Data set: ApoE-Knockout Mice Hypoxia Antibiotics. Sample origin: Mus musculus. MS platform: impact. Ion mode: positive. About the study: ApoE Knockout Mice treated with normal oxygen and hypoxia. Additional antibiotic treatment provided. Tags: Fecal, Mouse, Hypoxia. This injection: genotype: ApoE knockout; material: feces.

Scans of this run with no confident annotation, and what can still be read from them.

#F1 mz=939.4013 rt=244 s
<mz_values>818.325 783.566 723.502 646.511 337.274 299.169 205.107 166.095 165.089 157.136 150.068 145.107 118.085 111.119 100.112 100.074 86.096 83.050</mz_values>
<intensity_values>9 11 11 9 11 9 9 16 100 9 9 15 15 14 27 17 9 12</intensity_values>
Low-mass fragments fit 100.112 C6H14N+, 86.096 C5H12N+, 83.050 C5H7O+.

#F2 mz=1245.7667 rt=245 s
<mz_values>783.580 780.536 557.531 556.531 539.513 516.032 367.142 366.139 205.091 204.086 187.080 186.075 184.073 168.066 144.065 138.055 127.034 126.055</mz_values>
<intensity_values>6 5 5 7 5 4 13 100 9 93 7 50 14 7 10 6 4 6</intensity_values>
Low-mass fragments fit 168.066 C8H10NO3+, 144.065 C6H10NO3+, 138.055 C7H8NO2+, 126.055 C6H8NO2+.

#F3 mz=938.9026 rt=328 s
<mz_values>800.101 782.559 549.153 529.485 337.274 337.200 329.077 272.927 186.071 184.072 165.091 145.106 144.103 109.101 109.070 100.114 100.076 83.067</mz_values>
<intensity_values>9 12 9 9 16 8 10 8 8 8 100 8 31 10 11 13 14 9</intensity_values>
Low-mass fragments fit 165.091 C10H13O2+, 109.101 C8H13+, 100.076 C5H10NO+.

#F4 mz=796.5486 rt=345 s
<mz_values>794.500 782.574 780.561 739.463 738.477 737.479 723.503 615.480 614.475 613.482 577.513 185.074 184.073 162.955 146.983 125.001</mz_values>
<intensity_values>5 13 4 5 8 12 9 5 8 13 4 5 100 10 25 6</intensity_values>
Ion C44H79NO9P+, likely [M+H]+ of C44H78NO9P; structure open. Class: Glycerophospholipids. Confidence 0.82.
Assigned peaks: 146.983: C4H4O4P+; 184.073: C5H15NO4P+; 613.482: C39H65O5+

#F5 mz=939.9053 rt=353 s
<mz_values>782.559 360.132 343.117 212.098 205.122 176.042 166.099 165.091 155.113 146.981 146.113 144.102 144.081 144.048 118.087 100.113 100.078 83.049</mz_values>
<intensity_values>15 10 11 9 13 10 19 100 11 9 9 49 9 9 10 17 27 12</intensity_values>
Low-mass fragments fit 144.102 C7H14NO2+, 144.081 C10H10N+.

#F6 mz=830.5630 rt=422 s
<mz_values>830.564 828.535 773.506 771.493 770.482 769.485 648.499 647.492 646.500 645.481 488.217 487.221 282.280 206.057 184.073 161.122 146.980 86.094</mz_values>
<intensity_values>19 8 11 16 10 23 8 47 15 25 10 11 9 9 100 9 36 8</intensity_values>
Tentative composition C46H82NNaO8P+. Class: Glycerophospholipids. This scan alone may not settle the call. Confidence 0.85.
Assigned peaks: 282.280: C18H36NO+; 487.221: C25H37NaO6P+; 488.217: C24H36NNaO6P+; 771.493: C43H73NaO8P+ loss of C3H9N; 773.506: C43H75NaO8P+ loss of C3H7N; 830.564: C46H82NNaO8P+ precursor
